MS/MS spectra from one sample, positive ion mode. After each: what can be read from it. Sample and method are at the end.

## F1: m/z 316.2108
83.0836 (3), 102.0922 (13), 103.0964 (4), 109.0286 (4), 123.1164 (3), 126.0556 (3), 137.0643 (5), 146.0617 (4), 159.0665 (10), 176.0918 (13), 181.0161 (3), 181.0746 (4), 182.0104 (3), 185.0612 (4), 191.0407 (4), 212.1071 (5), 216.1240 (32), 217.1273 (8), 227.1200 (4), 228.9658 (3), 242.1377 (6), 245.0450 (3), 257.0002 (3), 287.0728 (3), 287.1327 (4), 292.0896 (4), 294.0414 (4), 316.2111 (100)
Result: The ion is C16H30NO5+. This scan alone may not settle the call. tR 2.4 min.

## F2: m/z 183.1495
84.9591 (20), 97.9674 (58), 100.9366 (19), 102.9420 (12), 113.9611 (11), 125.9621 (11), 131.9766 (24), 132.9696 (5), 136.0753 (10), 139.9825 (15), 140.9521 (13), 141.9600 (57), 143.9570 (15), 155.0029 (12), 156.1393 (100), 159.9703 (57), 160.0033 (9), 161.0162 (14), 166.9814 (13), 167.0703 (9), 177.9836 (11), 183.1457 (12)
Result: Tentative composition C10H19N2O+. This scan alone may not settle the call. Some main peaks are unassigned, so the spectrum may be mixed. tR 2.9 min.

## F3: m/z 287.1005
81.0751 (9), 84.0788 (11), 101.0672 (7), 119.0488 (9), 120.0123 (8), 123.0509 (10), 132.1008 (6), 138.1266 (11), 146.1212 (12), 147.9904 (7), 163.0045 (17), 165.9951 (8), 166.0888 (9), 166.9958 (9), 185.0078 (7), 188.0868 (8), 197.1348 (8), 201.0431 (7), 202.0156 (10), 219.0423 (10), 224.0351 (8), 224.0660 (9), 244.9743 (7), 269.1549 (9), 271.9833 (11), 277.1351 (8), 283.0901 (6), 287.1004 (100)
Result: Tentative composition C13H16N2NaO4+. This scan alone may not settle the call. tR 2.5 min.

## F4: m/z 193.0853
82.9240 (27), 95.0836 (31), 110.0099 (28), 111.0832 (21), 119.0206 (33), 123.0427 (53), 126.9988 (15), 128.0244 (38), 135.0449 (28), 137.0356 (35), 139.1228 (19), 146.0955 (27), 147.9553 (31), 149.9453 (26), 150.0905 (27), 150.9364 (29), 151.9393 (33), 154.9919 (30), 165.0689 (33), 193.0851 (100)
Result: Tentative composition C11H13O3+. This scan alone may not settle the call. tR 2.7 min.

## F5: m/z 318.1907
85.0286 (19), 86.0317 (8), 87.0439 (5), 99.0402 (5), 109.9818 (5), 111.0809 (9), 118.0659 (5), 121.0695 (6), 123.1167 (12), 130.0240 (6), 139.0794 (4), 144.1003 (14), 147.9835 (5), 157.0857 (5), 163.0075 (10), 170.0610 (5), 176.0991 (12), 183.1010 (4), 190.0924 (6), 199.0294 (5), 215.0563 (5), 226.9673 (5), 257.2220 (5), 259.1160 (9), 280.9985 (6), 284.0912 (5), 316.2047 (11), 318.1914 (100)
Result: Tentative composition C15H28NO6+. This scan alone may not settle the call. tR 2.6 min.

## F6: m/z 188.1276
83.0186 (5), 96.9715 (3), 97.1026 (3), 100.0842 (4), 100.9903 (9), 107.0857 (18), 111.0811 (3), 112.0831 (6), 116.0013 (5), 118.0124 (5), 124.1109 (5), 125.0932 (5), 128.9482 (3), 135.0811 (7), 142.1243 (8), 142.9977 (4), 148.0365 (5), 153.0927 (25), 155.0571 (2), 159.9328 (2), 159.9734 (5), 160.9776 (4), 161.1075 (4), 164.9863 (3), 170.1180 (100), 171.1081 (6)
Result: C9H18NO3+; most likely C9H17NO3 as [M+H]+. No structure assigned. This scan alone may not settle the call. Estimated probability 0.90. tR 3.0 min.
Candidates for C9H17NO3 [M+H]+, with the chance of each: 8-amino-7-oxononanoic acid, CC(N)C(=O)CCCCCC(=O)O, p=0.25; not listed, p=0.75
Fragment ions: 107.0857 = C8H11+ loss of CH7NO3; 135.0811 = C9H11O+ loss of 2 H2O + NH3; 170.1180 = C9H16NO2+ loss of H2O

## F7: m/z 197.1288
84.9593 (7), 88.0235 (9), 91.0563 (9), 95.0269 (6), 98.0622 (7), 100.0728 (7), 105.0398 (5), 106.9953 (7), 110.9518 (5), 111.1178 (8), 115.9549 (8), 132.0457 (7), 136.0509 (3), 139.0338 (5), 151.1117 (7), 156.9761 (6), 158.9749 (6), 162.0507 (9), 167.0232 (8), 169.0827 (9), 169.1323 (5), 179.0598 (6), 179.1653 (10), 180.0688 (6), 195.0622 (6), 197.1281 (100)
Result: Tentative composition C10H17N2O2+. This scan alone may not settle the call. tR 2.3 min.

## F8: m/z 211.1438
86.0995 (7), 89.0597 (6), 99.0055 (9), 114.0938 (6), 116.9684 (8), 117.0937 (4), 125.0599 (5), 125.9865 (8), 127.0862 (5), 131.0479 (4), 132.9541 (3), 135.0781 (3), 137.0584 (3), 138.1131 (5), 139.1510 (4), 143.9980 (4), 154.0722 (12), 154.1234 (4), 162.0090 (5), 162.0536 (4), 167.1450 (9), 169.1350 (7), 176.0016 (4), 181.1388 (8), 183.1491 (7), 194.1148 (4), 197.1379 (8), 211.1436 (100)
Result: Tentative composition C11H19N2O2+. tR 2.9 min.

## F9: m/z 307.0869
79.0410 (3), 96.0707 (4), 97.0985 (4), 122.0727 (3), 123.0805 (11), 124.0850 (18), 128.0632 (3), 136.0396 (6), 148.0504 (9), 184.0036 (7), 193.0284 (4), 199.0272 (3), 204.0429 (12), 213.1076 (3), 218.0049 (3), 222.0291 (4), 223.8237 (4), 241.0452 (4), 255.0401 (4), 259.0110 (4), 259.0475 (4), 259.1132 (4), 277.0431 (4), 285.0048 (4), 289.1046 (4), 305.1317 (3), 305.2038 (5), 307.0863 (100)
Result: The ion is C13H15N4O3S+. This scan alone may not settle the call. tR 2.8 min.

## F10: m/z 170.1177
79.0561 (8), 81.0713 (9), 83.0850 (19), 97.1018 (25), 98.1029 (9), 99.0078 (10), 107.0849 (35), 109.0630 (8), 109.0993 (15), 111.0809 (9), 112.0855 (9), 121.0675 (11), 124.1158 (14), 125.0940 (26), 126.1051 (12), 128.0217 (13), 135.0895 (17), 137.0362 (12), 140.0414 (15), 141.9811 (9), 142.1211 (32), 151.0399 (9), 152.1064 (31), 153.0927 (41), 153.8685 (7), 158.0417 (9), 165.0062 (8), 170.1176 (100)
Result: The ion is C9H16NO2+. tR 3.0 min.

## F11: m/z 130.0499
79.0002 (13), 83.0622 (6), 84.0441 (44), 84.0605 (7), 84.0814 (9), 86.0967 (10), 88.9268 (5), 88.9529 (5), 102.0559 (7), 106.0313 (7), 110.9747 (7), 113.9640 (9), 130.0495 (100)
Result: The ion is C5H8NO3+. May be an in-source fragment. tR 2.5 min.

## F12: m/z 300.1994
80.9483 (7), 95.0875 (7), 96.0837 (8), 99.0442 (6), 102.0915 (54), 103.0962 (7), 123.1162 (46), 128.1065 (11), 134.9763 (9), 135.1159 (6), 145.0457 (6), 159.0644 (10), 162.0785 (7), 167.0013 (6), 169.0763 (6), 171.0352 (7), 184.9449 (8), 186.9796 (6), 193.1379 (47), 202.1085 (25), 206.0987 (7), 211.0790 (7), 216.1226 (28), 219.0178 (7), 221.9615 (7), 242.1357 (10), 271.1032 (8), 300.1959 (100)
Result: By mass alone: 123.1162 C9H15+, 102.0915 C5H12NO+, 99.0442 C5H7O2+. tR 2.9 min.

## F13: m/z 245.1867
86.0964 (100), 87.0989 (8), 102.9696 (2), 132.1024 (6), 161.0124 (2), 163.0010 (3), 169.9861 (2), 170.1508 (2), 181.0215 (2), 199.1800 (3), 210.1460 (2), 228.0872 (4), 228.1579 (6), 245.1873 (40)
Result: [M+H]+ of C12H24N2O3; a weak lead is Leucylleucine, CC(C)CC(N)C(=O)NC(CC(C)C)C(=O)O or something close to it. Class: Carboxylic acids and derivatives. This scan alone may not settle the call. Estimated probability 0.52. tR 2.7 min.
Candidates for C12H24N2O3 [M+H]+, with the chance of each: Leucylleucine, CC(C)CC(N)C(=O)NC(CC(C)C)C(=O)O, p=0.32; H-Leu-Ile-OH, CCC(C)C(NC(=O)C(N)CC(C)C)C(=O)O, p=0.12; H-Ile-Leu-OH, CCC(C)C(N)C(=O)NC(CC(C)C)C(=O)O, p=0.05; not listed, p=0.51
Fragment ions: 86.0964 = C5H12N+; 132.1024 = C6H14NO2+; 245.1873 = C12H25N2O3+ precursor

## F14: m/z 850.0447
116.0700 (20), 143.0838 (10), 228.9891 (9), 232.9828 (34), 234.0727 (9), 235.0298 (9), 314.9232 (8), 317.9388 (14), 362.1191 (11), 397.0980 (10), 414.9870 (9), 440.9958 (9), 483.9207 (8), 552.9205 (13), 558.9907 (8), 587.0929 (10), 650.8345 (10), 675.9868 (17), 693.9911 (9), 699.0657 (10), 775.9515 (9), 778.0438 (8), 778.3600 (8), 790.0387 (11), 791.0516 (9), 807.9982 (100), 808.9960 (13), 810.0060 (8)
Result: Neutral losses: C3H6 to 807.9982. By mass alone: 116.0700 C5H10NO2+. tR 2.6 min.

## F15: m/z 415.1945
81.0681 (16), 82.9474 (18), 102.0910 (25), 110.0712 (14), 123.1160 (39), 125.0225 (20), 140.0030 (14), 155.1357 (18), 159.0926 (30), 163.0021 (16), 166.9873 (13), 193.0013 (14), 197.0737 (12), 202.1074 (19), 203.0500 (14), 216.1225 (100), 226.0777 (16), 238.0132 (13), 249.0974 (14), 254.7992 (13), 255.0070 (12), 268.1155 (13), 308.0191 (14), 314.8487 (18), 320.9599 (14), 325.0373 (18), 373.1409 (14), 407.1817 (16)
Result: By mass alone: 110.0712 C5H8N3+, 102.0910 C5H12NO+. tR 3.0 min.

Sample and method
Organism: Homo sapiens
Acquired on: maXis 4G
Preparation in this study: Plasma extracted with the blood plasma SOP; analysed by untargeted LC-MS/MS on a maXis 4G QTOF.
Material: blood plasma
Clinical group: healthy
Project: Nobel twin study blood plasma
Accession: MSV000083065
